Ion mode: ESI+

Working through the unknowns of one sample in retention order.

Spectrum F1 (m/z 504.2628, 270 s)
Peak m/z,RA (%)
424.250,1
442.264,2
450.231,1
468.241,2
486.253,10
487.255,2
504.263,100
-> Losses from the precursor: H2O to 486.253, 2 H2O to 468.241. Formula: undetermined. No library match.

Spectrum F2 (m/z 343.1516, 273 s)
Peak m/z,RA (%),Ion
59.937,2,
90.977,2,
149.057,10,C7H10NaO2+
163.075,4,C10H11O2+
195.068,2,
207.099,51,C10H16NaO3+
207.956,2,
208.102,3,
273.103,4,
281.922,2,
285.110,3,C15H18NaO4+ (loss of C3H6O)
306.290,2,
343.152,100,C18H24NaO5+ precursor
-> Tentatively a Zearalenol, CC1CCCC(O)CCCC=Cc2cc(O)cc(O)c2C(=O)O1 (C18H24O5, [M+Na]+). This scan alone may not settle the call. Estimated probability 0.51.
Structure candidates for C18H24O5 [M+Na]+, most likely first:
- a Zearalenol, CC1CCCC(O)CCCC=Cc2cc(O)cc(O)c2C(=O)O1 51%
- other 49%

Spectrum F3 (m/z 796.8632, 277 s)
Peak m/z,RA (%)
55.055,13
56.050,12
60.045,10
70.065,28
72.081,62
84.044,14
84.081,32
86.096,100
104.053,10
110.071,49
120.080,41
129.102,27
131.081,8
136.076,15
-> Fragments with one fitting formula: 136.076 C8H10NO+, 131.081 C5H11N2O2+, 129.102 C6H13N2O+, 120.080 C8H10N+, 110.071 C5H8N3+, 86.096 C5H12N+, 84.081 C5H10N+, 84.044 C4H6NO+, 72.081 C4H10N+, 70.065 C4H8N+, 60.045 C2H6NO+, 56.050 C3H6N+, 55.055 C4H7+. Often a marker: 136.076 (tyrosine immonium), 120.080 (phenylalanine immonium), 110.071 (histidine immonium); isomers are possible. Formula: undetermined. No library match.

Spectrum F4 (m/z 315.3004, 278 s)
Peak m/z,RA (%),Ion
85.029,7,C4H5O2+
102.091,7,C5H12NO+
105.033,7,
144.102,4,C7H14NO2+
149.060,34,
158.118,11,C8H16NO2+
158.154,100,C9H20NO+
159.158,4,
232.928,4,
-> Best ion formula, uncertain: C18H39N2O2+. Estimated probability 0.62.

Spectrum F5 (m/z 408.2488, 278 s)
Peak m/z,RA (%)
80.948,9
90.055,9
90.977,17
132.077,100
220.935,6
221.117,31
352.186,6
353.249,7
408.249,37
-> Fragments with one fitting formula: 90.055 C3H8NO2+. Formula candidates: C21H34N3O5+ (62% of fragment height). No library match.

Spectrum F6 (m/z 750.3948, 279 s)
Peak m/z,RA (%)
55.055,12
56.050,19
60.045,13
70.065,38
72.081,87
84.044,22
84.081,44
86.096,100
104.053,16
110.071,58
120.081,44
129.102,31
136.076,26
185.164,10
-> Fragments with one fitting formula: 136.076 C8H10NO+, 129.102 C6H13N2O+, 120.081 C8H10N+, 110.071 C5H8N3+, 86.096 C5H12N+, 84.081 C5H10N+, 84.044 C4H6NO+, 72.081 C4H10N+, 70.065 C4H8N+, 60.045 C2H6NO+, 56.050 C3H6N+, 55.055 C4H7+. Often a marker: 136.076 (tyrosine immonium), 120.081 (phenylalanine immonium), 110.071 (histidine immonium); isomers are possible. Formula: undetermined. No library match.

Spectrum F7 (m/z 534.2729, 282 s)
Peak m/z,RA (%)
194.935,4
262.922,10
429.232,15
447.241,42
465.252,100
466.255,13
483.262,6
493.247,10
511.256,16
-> Formula candidates: C25H44NO9S+ (65% of fragment height). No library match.

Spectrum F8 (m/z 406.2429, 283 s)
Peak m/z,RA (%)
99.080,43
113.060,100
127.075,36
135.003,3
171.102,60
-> Formula candidates: C19H36NO8+ (68% of fragment height). If right, neutral C19H32O8, [M+NH4]+. Under C19H36NO8+: assigned ions: 171.102 C9H15O3+, 127.075 C7H11O2+, 113.060 C6H9O2+, 99.080 C6H11O+. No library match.

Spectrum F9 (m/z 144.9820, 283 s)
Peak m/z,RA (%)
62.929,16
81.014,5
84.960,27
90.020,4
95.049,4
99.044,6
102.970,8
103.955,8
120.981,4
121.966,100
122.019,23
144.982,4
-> Likely inorganic or metal-containing ion. Estimated probability 0.80.

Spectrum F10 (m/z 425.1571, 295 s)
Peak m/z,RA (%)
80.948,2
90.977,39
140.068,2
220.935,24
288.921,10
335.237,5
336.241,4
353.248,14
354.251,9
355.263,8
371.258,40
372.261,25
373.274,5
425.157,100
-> The ion is C22H26NaO7+. Another ion of the same compound would help confirm this. Much of the strong signal is not assigned to this ion.

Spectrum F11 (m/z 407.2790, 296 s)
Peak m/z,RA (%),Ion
90.976,70,
95.086,11,C7H11+
135.003,13,
145.102,11,C11H13+
147.117,12,C11H15+
157.102,25,C12H13+
159.117,30,C12H15+
220.935,32,
317.228,11,
335.237,30,C24H31O+ (loss of H8O4)
353.248,100,C24H33O2+ (loss of 3 H2O)
354.250,12,
371.259,39,C24H35O3+ (loss of 2 H2O)
389.270,26,C24H37O4+ (loss of H2O)
-> [M+H]+ of C24H38O5; a weak lead is CC(CCC(=O)O)C1CCC2C3C(=O)C(O)C4CC(O)CCC4(C)C3CCC12C or something close to it. Estimated probability 0.60.
Structure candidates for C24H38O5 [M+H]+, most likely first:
- CC(CCC(=O)O)C1CCC2C3C(=O)C(O)C4CC(O)CCC4(C)C3CCC12C 9%
- 2beta,3beta-Dihydroxy-6-oxo-5alpha-cholan-24-oic Acid, CC(CCC(=O)O)C1CCC2C3CC(=O)C4CC(O)C(O)CC4(C)C3CCC12C 4%
- 3alpha,9alpha-Dihydroxy-11-oxo-5beta-cholan-24-oic Acid, CC(CCC(=O)O)C1CCC2C3CCC4CC(O)CCC4(C)C3(O)C(=O)CC12C 3%
- other 84%

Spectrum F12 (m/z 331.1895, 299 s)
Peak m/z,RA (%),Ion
85.028,14,C4H5O2+
105.070,100,C8H9+
113.059,11,C6H9O2+
131.086,8,C10H11+
133.101,4,C10H13+
143.086,12,C11H11+
149.060,56,C9H9O2+
153.091,3,
169.101,18,C13H13+
171.117,14,C13H15+
195.117,16,C15H15+
213.127,10,C15H17O+
231.138,4,C15H19O2+
295.168,3,
-> Best ion formula, uncertain: C20H27O4+. This scan alone may not settle the call. Estimated probability 0.59.

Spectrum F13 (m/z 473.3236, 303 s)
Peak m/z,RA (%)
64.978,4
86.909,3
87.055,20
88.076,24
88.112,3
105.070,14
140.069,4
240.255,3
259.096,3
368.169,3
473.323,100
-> Best ion formula, uncertain: C29H45O5+. This scan alone may not settle the call.

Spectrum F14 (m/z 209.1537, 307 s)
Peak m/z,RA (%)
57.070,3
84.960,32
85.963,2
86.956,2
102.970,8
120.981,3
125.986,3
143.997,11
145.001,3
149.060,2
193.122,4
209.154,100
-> Best ion formula, uncertain: C13H21O2+. Another ion of the same compound would help confirm this.

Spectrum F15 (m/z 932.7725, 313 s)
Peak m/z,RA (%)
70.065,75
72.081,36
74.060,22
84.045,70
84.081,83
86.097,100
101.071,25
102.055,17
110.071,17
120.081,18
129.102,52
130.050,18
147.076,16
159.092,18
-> Fragments with one fitting formula: 159.092 C10H11N2+, 147.076 C5H11N2O3+, 130.050 C5H8NO3+, 129.102 C6H13N2O+, 120.081 C8H10N+, 110.071 C5H8N3+, 102.055 C4H8NO2+, 101.071 C4H9N2O+, 86.097 C5H12N+, 84.081 C5H10N+, 84.045 C4H6NO+, 74.060 C3H8NO+, 72.081 C4H10N+, 70.065 C4H8N+. Often a marker: 159.092 (tryptophan immonium), 120.081 (phenylalanine immonium), 110.071 (histidine immonium); isomers are possible. Formula: undetermined. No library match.

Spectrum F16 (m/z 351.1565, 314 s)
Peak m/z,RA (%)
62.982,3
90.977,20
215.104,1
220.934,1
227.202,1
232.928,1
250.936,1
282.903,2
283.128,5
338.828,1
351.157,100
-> Best ion formula, uncertain: C20H24NaO4+. This scan alone may not settle the call.

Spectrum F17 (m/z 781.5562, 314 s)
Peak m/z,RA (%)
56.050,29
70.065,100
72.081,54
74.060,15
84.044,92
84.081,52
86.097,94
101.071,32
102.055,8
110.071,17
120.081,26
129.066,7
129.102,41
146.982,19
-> Fragments with one fitting formula: 129.102 C6H13N2O+, 129.066 C5H9N2O2+, 120.081 C8H10N+, 110.071 C5H8N3+, 102.055 C4H8NO2+, 101.071 C4H9N2O+, 86.097 C5H12N+, 84.081 C5H10N+, 84.044 C4H6NO+, 74.060 C3H8NO+, 72.081 C4H10N+, 70.065 C4H8N+, 56.050 C3H6N+. Often a marker: 120.081 (phenylalanine immonium), 110.071 (histidine immonium), 84.081 (lysine or pipecolate immonium); isomers are possible. Formula: undetermined. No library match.

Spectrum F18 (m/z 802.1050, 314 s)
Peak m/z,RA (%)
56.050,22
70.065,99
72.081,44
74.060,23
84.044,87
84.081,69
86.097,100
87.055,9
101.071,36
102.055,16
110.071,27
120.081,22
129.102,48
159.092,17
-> Fragments with one fitting formula: 159.092 C10H11N2+, 129.102 C6H13N2O+, 120.081 C8H10N+, 110.071 C5H8N3+, 102.055 C4H8NO2+, 101.071 C4H9N2O+, 87.055 C3H7N2O+, 86.097 C5H12N+, 84.081 C5H10N+, 84.044 C4H6NO+, 74.060 C3H8NO+, 72.081 C4H10N+, 70.065 C4H8N+, 56.050 C3H6N+. Often a marker: 159.092 (tryptophan immonium), 120.081 (phenylalanine immonium), 110.071 (histidine immonium); isomers are possible. Formula: undetermined. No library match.

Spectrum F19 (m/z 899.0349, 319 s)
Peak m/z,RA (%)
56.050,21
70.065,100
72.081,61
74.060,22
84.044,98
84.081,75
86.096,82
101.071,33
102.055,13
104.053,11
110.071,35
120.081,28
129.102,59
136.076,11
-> Fragments with one fitting formula: 136.076 C8H10NO+, 129.102 C6H13N2O+, 120.081 C8H10N+, 110.071 C5H8N3+, 102.055 C4H8NO2+, 101.071 C4H9N2O+, 86.096 C5H12N+, 84.081 C5H10N+, 84.044 C4H6NO+, 74.060 C3H8NO+, 72.081 C4H10N+, 70.065 C4H8N+, 56.050 C3H6N+. Often a marker: 120.081 (phenylalanine immonium), 110.071 (histidine immonium), 86.096 (leucine or isoleucine immonium); isomers are possible. Formula: undetermined. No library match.

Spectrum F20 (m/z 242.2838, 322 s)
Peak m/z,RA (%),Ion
57.070,18,C4H9+
59.903,1,
71.086,18,C5H11+
106.951,1,
119.049,1,
127.061,1,
130.159,8,C8H20N+
131.974,1,
146.097,1,
149.984,1,
159.969,2,
177.979,2,
202.040,1,
242.284,100,C16H36N+ precursor
-> The ion is C16H36N+. Likely class: Organonitrogen compounds. This scan alone may not settle the call. Estimated probability 0.98.

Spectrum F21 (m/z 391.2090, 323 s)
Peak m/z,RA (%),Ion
57.070,10,C4H9+
71.086,19,C5H11+
85.029,7,C4H5O2+
90.977,14,
149.023,100,C8H5O3+
167.034,8,C8H7O4+
335.145,14,
391.208,22,C20H32NaO6+ precursor
-> Likely formula C20H32O6 ([M+Na]+, ion C20H32NaO6+). This scan alone may not settle the call. Estimated probability 0.76.

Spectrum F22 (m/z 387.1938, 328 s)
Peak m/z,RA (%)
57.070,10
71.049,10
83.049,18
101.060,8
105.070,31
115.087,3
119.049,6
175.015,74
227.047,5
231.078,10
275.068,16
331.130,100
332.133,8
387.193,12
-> Fragments with one fitting formula: 105.070 C8H9+, 101.060 C5H9O2+, 83.049 C5H7O+, 71.049 C4H7O+, 57.070 C4H9+. Formula: undetermined. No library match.

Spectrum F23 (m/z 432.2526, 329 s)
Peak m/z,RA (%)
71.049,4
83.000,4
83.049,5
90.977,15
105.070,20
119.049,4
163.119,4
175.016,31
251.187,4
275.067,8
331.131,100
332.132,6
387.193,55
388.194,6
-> Fragments with one fitting formula: 105.070 C8H9+, 83.049 C5H7O+. Formula: undetermined. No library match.

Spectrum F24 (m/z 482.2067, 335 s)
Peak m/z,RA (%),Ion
83.049,21,C5H7O+
90.977,18,
117.010,25,
175.016,24,C6H8O4P+
181.026,22,C5H10O5P+
275.067,13,
331.130,89,
369.183,6,C19H30O5P+
377.092,35,
387.194,50,
409.117,13,C16H27O8P2+ (loss of C4H11N)
433.154,65,C19H31O7P2+ (loss of CH7NO)
434.160,6,
465.180,100,C20H35O8P2+ (loss of NH3)
-> Best ion formula, uncertain: C20H38NO8P2+. Estimated probability 0.72.

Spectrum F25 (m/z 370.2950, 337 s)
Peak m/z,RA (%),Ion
60.081,13,C3H10N+
85.028,100,C4H5O2+
144.102,3,
311.221,5,C18H31O4+ (loss of C3H9N)
370.295,44,C21H40NO4+ precursor
-> Likely formula C21H40NO4 ([M]+, ion C21H40NO4+). Estimated probability 0.89.

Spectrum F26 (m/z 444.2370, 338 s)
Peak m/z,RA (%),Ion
69.034,14,C4H5O+
81.070,4,
85.028,4,
95.049,7,C6H7O+
105.070,100,C8H9+
111.044,16,C6H7O2+
119.049,6,C8H7O+
121.065,4,
129.055,28,C6H9O3+
151.075,7,C9H11O2+
187.096,30,C9H15O4+
-> Best ion formula, uncertain: C25H34NO6+. Estimated probability 0.67.

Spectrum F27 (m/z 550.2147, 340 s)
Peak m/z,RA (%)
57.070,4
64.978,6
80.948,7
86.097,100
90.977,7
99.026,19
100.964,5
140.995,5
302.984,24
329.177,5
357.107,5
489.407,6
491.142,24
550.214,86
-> Losses from the precursor: C3H9N to 491.142. Fragments with one fitting formula: 86.097 C5H12N+. Often a marker: 86.097 (leucine or isoleucine immonium); isomers are possible. Formula: undetermined. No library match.

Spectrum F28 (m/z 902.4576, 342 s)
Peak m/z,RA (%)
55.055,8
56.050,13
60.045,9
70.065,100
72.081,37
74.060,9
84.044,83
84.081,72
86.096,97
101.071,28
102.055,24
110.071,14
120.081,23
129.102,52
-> Fragments with one fitting formula: 129.102 C6H13N2O+, 120.081 C8H10N+, 110.071 C5H8N3+, 102.055 C4H8NO2+, 101.071 C4H9N2O+, 86.096 C5H12N+, 84.081 C5H10N+, 84.044 C4H6NO+, 74.060 C3H8NO+, 72.081 C4H10N+, 70.065 C4H8N+, 60.045 C2H6NO+, 56.050 C3H6N+, 55.055 C4H7+. Often a marker: 120.081 (phenylalanine immonium), 86.096 (leucine or isoleucine immonium), 84.081 (lysine or pipecolate immonium); isomers are possible. Formula: undetermined. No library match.

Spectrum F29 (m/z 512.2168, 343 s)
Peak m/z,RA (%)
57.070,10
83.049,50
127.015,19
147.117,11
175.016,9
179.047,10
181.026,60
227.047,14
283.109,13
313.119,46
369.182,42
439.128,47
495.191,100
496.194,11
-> Losses from the precursor: NH3 to 495.191. Formula candidates: C21H40NO9P2+ (90% of fragment height); C26H34F3NO4P+ (92% of fragment height); C27H31FN3O6+ (94% of fragment height). Under C21H40NO9P2+: fragments: 495.191 C21H37O9P2+, 439.128 C17H29O9P2+, 369.182 C19H30O5P+, 313.119 C15H22O5P+, 283.109 C14H20O4P+, 227.047 C10H12O4P+, 181.026 C5H10O5P+, 179.047 C6H12O4P+, 175.016 C6H8O4P+, 147.117 C11H15+, 127.015 C2H8O4P+, 83.049 C5H7O+, 57.070 C4H9+. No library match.
